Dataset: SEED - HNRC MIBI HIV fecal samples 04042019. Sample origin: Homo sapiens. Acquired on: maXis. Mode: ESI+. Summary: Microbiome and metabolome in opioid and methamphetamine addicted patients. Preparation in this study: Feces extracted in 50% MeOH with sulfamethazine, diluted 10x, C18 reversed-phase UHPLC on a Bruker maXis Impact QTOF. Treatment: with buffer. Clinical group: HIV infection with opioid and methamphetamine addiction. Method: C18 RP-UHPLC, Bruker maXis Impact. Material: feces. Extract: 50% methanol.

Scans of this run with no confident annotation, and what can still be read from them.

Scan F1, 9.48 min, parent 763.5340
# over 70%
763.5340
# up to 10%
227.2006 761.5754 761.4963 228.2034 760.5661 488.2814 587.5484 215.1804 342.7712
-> The ion is C42H76NaO10+. This ion alone may not settle the call.

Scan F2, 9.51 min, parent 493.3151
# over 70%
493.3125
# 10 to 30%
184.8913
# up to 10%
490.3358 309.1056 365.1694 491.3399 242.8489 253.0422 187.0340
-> Tentative composition C26H46NaO7+. This ion alone may not settle the call.

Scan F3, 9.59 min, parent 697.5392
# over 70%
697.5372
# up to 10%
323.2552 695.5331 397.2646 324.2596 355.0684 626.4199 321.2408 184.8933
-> Tentative composition C42H74NaO6+. A better scan would help confirm this.
